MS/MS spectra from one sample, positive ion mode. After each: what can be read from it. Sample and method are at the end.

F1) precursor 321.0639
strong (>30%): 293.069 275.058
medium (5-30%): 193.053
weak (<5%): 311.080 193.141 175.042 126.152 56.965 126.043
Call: Likely calcium adduct ion: CaC14H17O6+. RT = 319 s

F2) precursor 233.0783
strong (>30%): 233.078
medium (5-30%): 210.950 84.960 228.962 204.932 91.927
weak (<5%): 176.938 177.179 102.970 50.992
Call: Likely inorganic or metal-containing ion. RT = 295 s

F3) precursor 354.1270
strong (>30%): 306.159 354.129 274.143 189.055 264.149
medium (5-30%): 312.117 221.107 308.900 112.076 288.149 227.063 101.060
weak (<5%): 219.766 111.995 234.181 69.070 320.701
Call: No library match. No confident formula. Precursor loses C2H2O to 312.117. Small ions: 112.076 C6H10NO+, 101.060 C5H9O2+. RT = 321 s

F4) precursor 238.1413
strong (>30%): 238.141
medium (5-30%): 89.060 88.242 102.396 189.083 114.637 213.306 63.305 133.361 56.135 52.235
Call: The ion is C11H21NNaO3+. Another ion of the same compound would help confirm this. RT = 299 s

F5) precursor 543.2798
strong (>30%): 331.226 [C21H31O3+] 271.205 [C19H27O+]
medium (5-30%): 141.018 [C6H5O4+] 313.216 [C21H29O2+] 253.194 [C19H25+] 332.230 295.205 [C21H27O+] 161.097 [C11H13O+] 149.132 [C11H17+] 175.112 [C12H15O+] 378.452 107.086 [C8H11+]
weak (<5%): 85.028 [C4H5O2+] 283.205 [C20H27O+] 108.039 272.209 192.963 55.923
Call: Likely formula C27H42O11 ([M+H]+, ion C27H43O11+). RT = 304 s.
Candidates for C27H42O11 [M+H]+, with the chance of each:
49% Cortolone-3-glucuronide, CC12CC(OC3OC(C(=O)O)C(O)C(O)C3O)CCC1CCC1C2C(=O)CC2(C)C1CCC2(O)C(O)CO
12% CC12CCC(OC3OC(C(=O)O)C(O)C(O)C3O)CC1CCC1C2C(=O)CC2(C)C1CCC2(O)C(O)CO
39% not listed

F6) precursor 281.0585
strong (>30%): 263.048 [C12H11N2O3S+ (loss of H2O)] 281.059 [C12H13N2O4S+ precursor]
medium (5-30%): 234.961 194.027 [C9H8NO2S+ (loss of C3H5NO2)] 235.054 [C11H11N2O2S+ (loss of CH2O2)] 82.945 159.056 [C9H7N2O+] 274.231 264.050 90.977
Call: Best ion formula, uncertain: C12H13N2O4S+. RT = 306 s.
Candidates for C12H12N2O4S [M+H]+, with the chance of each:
11% CN(C1=NC(=O)C(CC(=O)O)S1)c1ccc(O)cc1
89% not listed

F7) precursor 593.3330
strong (>30%): 344.173 [C19H24N2O4+•] 343.165 [C19H23N2O4+]
medium (5-30%): 593.333 [C33H45N4O6+ precursor] 468.248 [C26H34N3O5+] 345.175 469.254
weak (<5%): 285.159 271.145 407.058 409.281 408.221 91.872
Call: Likely formula C33H44N4O6 ([M+H]+, ion C33H45N4O6+). RT = 306 s.
Candidates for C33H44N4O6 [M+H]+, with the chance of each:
16% CCC1=C(C)C(Cc2[nH]c(C=C3N=C(CC4NC(=O)C(C)C4CC)C(C)=C3CCC(=O)O)c(CCC(=O)O)c2C)NC1=O (in silico)
84% not listed

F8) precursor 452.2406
strong (>30%): 184.073 [C5H15NO4P+] 104.107 [C5H14NO+]
medium (5-30%): 86.097 [C5H12N+] 452.240 [C20H39NO8P+ precursor] 434.230 [C20H37NO7P+ (loss of H2O)]
weak (<5%): 155.070 [C8H11O3+] 60.081 308.165 104.944 88.061 89.060 84.966
Call: Likely formula C20H38NO8P ([M+H]+, ion C20H39NO8P+). RT = 304 s

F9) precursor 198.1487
strong (>30%): 125.003 135.117 [C10H15+ (loss of CH5NO2)] 198.149 [C11H20NO2+ precursor] 152.144 [C10H18N+ (loss of CH2O2)] 69.070 [C5H9+] 158.003 153.127 [C10H17O+ (loss of CH3NO)] 93.070 [C7H9+] 106.992
medium (5-30%): 107.085 [C8H11+ (loss of C3H9NO2)] 74.097 [C4H12N+] 176.013 144.966 181.116 97.065 [C6H9O+] 100.076 [C5H10NO+ (loss of C6H10O)] 111.081 [C7H11O+ (loss of C4H9NO)] 81.070 [C6H9+] 95.086 [C7H11+] 79.054 [C6H7+] 126.955 111.117 [C8H15+ (loss of C3H5NO2)]
Call: Best ion formula, uncertain: C11H20NO2+. RT = 299 s

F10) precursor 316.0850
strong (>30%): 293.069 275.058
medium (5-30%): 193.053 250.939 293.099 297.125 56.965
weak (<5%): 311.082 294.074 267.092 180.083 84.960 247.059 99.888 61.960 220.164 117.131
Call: Likely calcium adduct ion: CaC15H18NO4+. RT = 319 s

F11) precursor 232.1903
strong (>30%): 106.086 [C4H12NO2+] 88.076 [C4H10NO+] 128.143 [C8H18N+] 171.138 [C10H19O2+ (loss of C2H7NO)]
medium (5-30%): 87.026 215.110 70.065 [C4H8N+] 186.131 57.070 [C4H9+] 67.054 [C5H7+] 232.190 [C12H26NO3+ precursor] 69.070 [C5H9+] 208.954 58.995
weak (<5%): 109.102 [C8H13+] 172.142 81.070 [C6H9+] 210.060 65.054 162.884
Call: Tentatively N,N-bis(2-hydroxyethyl)octanamide, CCCCCCCC(=O)N(CCO)CCO (C12H25NO3, [M+H]+). RT = 316 s.
Candidates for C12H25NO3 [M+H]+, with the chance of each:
63% N,N-bis(2-hydroxyethyl)octanamide, CCCCCCCC(=O)N(CCO)CCO
37% not listed

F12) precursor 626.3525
strong (>30%): 414.300 [C26H40NO3+]
medium (5-30%): 339.268 [C24H35O+] 76.040 [C2H6NO2+] 321.258 [C24H33+] 175.148 [C13H19+] 149.132 [C11H17+] 158.081 [C7H12NO3+] 201.164 [C15H21+] 527.554 159.118 215.180 [C16H23+] 437.941 364.995 250.295 229.810 91.926 169.177
weak (<5%): 273.985
Call: Likely formula C32H51NO11 ([M+H]+, ion C32H52NO11+). RT = 326 s.
Candidates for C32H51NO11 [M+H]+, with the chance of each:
17% Glycochenodeoxycholic acid 3-glucuronide, CC(CCC(=O)NCC(=O)O)C1CCC2C3C(O)CC4CC(OC5OC(C(=O)O)C(O)C(O)C5O)CCC4(C)C3CCC12C
12% CC(CCC(=O)NCC(=O)O)C1CCC2C3CCC4CC(OC5OC(C(=O)O)C(O)C(O)C5O)CCC4(C)C3CC(O)C12C (in silico)
71% not listed

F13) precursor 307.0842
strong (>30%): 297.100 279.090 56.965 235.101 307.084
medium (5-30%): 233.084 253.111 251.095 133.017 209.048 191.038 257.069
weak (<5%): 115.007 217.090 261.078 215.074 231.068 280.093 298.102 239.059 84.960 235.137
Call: Likely calcium adduct ion: CaC14H19O5+. RT = 312 s

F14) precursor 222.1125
strong (>30%): 149.023 [C8H5O3+ (loss of C4H11N)] 222.112 [C12H16NO3+ precursor]
medium (5-30%): 199.997 176.980 153.980
weak (<5%): 163.075 [C10H11O2+ (loss of C2H5NO)] 196.234
Call: Best ion formula, uncertain: C12H16NO3+. RT = 290 s

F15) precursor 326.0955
strong (>30%): 283.053 [C15H11N2O2S+ (loss of C2H5N)] 326.095 [C17H16N3O2S+ precursor] 235.086 [C15H11N2O+ (loss of C2H5NOS)] 207.093 [C14H11N2+]
medium (5-30%): 278.128 [C17H16N3O+ (loss of OS)] 298.100 [C16H16N3OS+ (loss of CO)] 243.092 [C17H11N2+ (loss of H5NO2S)] 66.048 185.895 250.134 [C16H16N3+ (loss of CO2S)] 91.926 247.092 110.862 59.050 [C3H7O+]
Call: Best ion formula, uncertain: C17H16N3O2S+. RT = 302 s

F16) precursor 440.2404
strong (>30%): 184.073 [C5H15NO4P+] 104.107 [C5H14NO+]
medium (5-30%): 440.242 [C19H39NO8P+ precursor] 86.096 [C5H12N+] 236.251
weak (<5%): 185.840 168.131 60.081 [C3H10N+] 53.976
Call: Tentatively the lipid PC 11:0 (C19H38NO8P, [M+H]+). RT = 295 s

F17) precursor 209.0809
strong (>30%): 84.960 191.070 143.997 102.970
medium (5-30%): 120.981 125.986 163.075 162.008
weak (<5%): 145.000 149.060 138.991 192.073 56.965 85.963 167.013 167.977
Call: Best ion formula, uncertain: C11H13O4+. This spectrum alone may not be enough to confirm it. Some main peaks are unassigned, so the spectrum may be mixed. RT = 301 s

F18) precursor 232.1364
strong (>30%): 215.110 [C11H19O2S+ (loss of NH3)] 128.143 [C8H18N+] 232.136 [C11H22NO2S+ precursor] 87.026 [C4H7S+] 186.131 [C10H20NS+ (loss of CH2O2)] 69.070 [C5H9+]
medium (5-30%): 67.055 [C5H7+] 109.101 [C8H13+] 86.990 [C3H3OS+] 101.042 [C5H9S+] 106.086 [C4H12NO2+] 76.022 [C2H6NS+] 58.995 [C2H3S+] 88.076 [C4H10NO+] 55.055 [C4H7+]
weak (<5%): 216.112 116.053 [C5H10NS+] 105.001 [C3H5O2S+] 55.018 88.039 88.022 57.070
Call: Likely 2-heptyl-1,3-thiazolidine-4-carboxylic acid, CCCCCCCC1NC(C(=O)O)CS1 (C11H21NO2S, [M+H]+). RT = 318 s.
Candidates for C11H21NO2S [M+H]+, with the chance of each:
70% 2-heptyl-1,3-thiazolidine-4-carboxylic acid, CCCCCCCC1NC(C(=O)O)CS1
3% 2-heptan-3-yl-1,3-thiazolidine-4-carboxylic acid, CCCCC(CC)C1NC(C(=O)O)CS1
27% not listed

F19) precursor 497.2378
strong (>30%): 257.189 [C18H25O+] 303.195 [C19H27O3+] 285.185 [C19H25O2+]
medium (5-30%): 320.132 227.143 [C16H19O+] 239.179 [C18H23+] 199.148 [C15H19+] 193.031 245.154 [C16H21O2+] 117.070 [C9H9+] 55.062 81.070 [C6H9+] 307.965 165.109 60.913 52.895
weak (<5%): 50.040
Call: Likely formula C25H36O10 ([M+H]+, ion C25H37O10+). RT = 298 s

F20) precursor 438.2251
strong (>30%): 184.073 [C5H15NO4P+] 104.107 [C5H14NO+]
medium (5-30%): 438.227 [C19H37NO8P+ precursor] 86.096 [C5H12N+] 125.000 [C2H6O4P+]
weak (<5%): 420.214 150.168 210.233 142.130 108.136 181.153 55.892
Call: Likely formula C19H36NO8P ([M+H]+, ion C19H37NO8P+). RT = 285 s

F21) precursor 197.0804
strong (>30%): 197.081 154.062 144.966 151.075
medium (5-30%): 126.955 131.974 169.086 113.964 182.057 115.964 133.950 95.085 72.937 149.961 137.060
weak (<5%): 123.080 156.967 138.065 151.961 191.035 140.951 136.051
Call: Best ion formula, uncertain: C10H13O4+. This spectrum alone may not be enough to confirm it. RT = 324 s

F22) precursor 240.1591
strong (>30%): 205.122 [C13H17O2+ (loss of H2O + NH3)] 163.075 [C10H11O2+ (piece *Cc1ccc(C(C)C(=O)O)cc1)] 159.117 [C12H15+ (loss of CH7NO3)]
medium (5-30%): 206.126 177.090 [C11H13O2+ (loss of C2H9NO)] 222.149 [C13H20NO2+ (loss of H2O)] 107.049 [C7H7O+]
weak (<5%): 240.160 [C13H22NO3+ precursor] 117.070 [C9H9+] 119.086 160.120 164.079 181.086 89.060
Call: Likely 2-Hydroxyibuprofen, CC(C(=O)O)c1ccc(CC(C)(C)O)cc1 (C13H18O3, [M+NH4]+). Class: Phenylpropanoic acids. RT = 312 s.
Candidates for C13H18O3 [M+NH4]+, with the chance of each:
82% 2-Hydroxyibuprofen, CC(C(=O)O)c1ccc(CC(C)(C)O)cc1
18% not listed

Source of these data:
Organism: Homo sapiens
MS platform: Q Exactive
Method: C18 Polar column, Q Exactive, LC-MS/MS
Extract: 80% ethanol
Dose: dilution factor 1
Material: serum (NIST SRM 1950)
Project: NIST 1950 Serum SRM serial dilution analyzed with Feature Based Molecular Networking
